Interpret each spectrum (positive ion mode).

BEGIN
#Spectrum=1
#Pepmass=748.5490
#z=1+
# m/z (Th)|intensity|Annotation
184.0735|100|C5H15NO4P+
748.5433|4|precursor
465.7445|3|
626.7678|3|
151.8932|3|
349.3759|3|
60.9403|3|
73.9155|2|
60.0096|2|
END
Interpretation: Likely the lipid PS O-34:1 (C40H78NO9P, [M+H]+).

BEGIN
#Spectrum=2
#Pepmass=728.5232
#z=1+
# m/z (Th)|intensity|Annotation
184.0735|100|C5H15NO4P+
59.0494|3|
728.5178|3|precursor
END
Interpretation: Ion C40H75NO8P+, likely [M+H]+ of C40H74NO8P; structure open.

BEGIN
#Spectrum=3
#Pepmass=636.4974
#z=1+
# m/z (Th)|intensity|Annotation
184.0736|100|C5H15NO4P+
END
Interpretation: Ion C34H71NO7P+, likely [M+H]+ of C34H70NO7P; structure open. Likely class: Glycerophospholipids.

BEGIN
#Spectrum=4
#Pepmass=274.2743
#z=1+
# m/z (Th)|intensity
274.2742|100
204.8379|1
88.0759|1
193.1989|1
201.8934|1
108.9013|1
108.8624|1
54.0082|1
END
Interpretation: Best ion formula, uncertain: C16H36NO2+.

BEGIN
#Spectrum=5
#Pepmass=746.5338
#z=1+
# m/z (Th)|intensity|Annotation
184.0734|100|C5H15NO4P+
85.9223|3|
355.8052|3|
481.1627|3|
475.9695|3|
147.1447|2|
END
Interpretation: Likely the lipid PC 32:2;O (C40H76NO9P, [M+H]+).

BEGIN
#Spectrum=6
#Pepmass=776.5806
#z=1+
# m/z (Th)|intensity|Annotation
184.0735|100|C5H15NO4P+
776.5833|4|precursor
86.0965|2|
END
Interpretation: A weak lead: PC 34:1;O, C42H82NO9P, [M+H]+.

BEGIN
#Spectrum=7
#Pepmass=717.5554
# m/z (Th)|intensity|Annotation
184.0735|100|C5H15NO4P+
END
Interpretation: Ion C39H78N2O7P+, likely [M+H]+ of C39H77N2O7P; structure open.

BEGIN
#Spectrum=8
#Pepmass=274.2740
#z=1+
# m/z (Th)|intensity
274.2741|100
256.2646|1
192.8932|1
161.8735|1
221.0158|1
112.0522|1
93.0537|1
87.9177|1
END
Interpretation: Best ion formula, uncertain: C16H36NO2+.

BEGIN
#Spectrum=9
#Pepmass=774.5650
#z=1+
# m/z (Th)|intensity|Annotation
184.0734|100|C5H15NO4P+
59.0496|8|C3H7O+
608.7516|5|
212.7655|4|
548.3307|4|
159.8953|4|
56.9272|3|
END
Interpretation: Likely the lipid PC 34:2;O (C42H80NO9P, [M+H]+).

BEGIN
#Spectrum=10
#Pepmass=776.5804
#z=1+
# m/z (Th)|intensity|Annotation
184.0734|100|C5H15NO4P+
444.0403|3|
118.8771|3|
125.0001|2|
368.7702|2|
END
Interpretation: A weak lead: PC 34:1;O, C42H82NO9P, [M+H]+.

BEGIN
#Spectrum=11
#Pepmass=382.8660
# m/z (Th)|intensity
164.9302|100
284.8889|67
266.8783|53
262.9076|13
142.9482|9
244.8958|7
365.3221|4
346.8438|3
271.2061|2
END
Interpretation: Reads as inorganic or metal-containing ion.

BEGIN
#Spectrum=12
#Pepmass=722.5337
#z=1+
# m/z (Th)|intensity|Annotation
184.0734|100|C5H15NO4P+
526.7700|14|
406.8089|4|
231.7638|4|
552.4083|3|
END
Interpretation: Likely the lipid PS O-32:0 (C38H76NO9P, [M+H]+).

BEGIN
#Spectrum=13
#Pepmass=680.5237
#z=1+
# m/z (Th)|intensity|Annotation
184.0735|100|C5H15NO4P+
59.0495|4|C3H7O+
680.5223|3|precursor
171.1989|3|
329.2969|3|
507.4750|3|
58.0231|2|
END
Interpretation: Best ion formula, uncertain: C36H75NO8P+. Likely class: Glycerophospholipids.

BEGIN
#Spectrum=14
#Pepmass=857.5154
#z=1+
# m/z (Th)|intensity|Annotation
283.0189|100|C6H13NaO9P+
575.4974|7|
601.2017|6|
592.3214|6|
365.8301|5|
653.1450|5|
150.0209|5|
257.2171|4|
END
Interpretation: Likely the lipid PI 34:2 (C43H79O13P, [M+Na]+).

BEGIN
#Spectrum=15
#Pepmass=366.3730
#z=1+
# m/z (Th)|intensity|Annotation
366.3729|100|precursor
349.3474|39|C24H45O+ (loss of NH3)
331.3350|30|C24H43+ (loss of H2O + NH3)
95.0855|27|C7H11+
83.0857|27|C6H11+
97.1014|16|C7H13+
71.0858|13|C5H11+
114.0914|12|C6H12NO+
135.1163|11|C10H15+
57.0701|10|C4H9+
109.1013|10|C8H13+
121.1016|10|C9H13+
81.0697|9|C6H9+
307.2902|8|
69.0699|8|C5H9+
85.1013|8|C6H13+
123.1166|8|C9H15+
358.6909|8|
84.0164|7|
204.9639|6|
197.7633|6|
END
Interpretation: A weak lead: FA 24:1 amide, C24H47NO, [M+H]+.

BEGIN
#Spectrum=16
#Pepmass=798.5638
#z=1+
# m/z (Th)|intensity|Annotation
184.0736|100|C5H15NO4P+
798.5565|6|precursor
59.0495|5|C3H7O+
400.0874|4|
681.0387|4|
728.3726|4|
223.7879|4|
338.1476|4|
227.8450|3|
142.0341|3|
END
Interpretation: Ion C44H81NO9P+, likely [M+H]+ of C44H80NO9P; structure open.

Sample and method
Source: Homo sapiens
MS platform: Thermo Q Exactive Orbitrap
This injection: strain: 22Rv1; material: prostate cancer cells; genotype: THEM6 knockout 2 (CRISPR); extract: butanol-methanol 1:1; condition: 22rv1_T6_KO2; chromatography: Reversed phase; Acquity CSH C18 (100 x 2.1mm, 1.7um)
Title: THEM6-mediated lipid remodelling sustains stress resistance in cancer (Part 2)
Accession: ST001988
